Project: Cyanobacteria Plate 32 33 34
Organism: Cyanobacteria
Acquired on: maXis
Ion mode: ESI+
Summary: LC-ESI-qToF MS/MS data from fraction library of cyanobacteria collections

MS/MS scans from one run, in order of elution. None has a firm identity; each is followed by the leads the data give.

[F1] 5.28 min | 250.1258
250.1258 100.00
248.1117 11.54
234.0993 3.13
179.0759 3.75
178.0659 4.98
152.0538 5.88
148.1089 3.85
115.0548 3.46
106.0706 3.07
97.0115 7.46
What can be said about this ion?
Formula candidates: C14H20NOS+ 0.59. Top candidate: [M+H]+ of C14H19NOS. If C14H20NOS+: main product ions: 115.0548 C9H7+, 97.0115 C5H5S+. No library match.

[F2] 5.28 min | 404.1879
276.1050 56.64 = C15H18NO2S+
238.0894 92.53 = C12H16NO2S+
222.0938 27.98 = C12H16NOS+
220.0793 44.36 = C12H14NOS+
192.0843 28.08 = C11H14NS+
178.0684 51.66
168.0480 21.74
166.0674 26.86
153.0603 35.52
152.0529 100.00
What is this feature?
Tentative composition C22H30NO4S+. Confidence 0.52.

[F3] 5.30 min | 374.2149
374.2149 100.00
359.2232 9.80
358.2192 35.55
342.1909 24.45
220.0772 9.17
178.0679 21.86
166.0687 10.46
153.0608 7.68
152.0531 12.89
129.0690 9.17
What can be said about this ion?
No confident formula. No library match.

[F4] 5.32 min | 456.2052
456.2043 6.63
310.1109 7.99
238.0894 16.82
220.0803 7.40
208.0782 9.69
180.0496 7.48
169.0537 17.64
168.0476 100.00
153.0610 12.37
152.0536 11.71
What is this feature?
Formula candidates: C22H34NO7S+ 0.50. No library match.

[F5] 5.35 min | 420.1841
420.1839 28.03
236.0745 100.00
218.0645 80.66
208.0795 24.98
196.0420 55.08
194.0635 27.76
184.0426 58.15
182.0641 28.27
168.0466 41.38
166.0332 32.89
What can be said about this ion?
Formula candidates: C22H30NO5S+ 0.51. If C22H30NO5S+: fragment formulas: 236.0745 C12H14NO2S+, 218.0645 C12H12NOS+, 196.0420 C9H10NO2S+, 194.0635 C10H12NOS+, 184.0426 C8H10NO2S+, 182.0641 C9H12NOS+. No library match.

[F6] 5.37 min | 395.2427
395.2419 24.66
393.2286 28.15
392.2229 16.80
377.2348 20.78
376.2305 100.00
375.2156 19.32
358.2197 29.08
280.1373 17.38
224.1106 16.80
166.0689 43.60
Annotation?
No confident formula. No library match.

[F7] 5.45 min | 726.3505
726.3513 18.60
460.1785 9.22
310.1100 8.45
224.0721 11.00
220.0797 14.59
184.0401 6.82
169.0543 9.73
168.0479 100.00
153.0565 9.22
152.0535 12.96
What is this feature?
No confident formula. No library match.

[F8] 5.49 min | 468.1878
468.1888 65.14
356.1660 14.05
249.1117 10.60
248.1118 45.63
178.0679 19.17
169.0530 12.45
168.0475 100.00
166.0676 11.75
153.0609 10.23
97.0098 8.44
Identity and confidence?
Formula candidates: C23H34NO5S2+ 0.13. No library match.
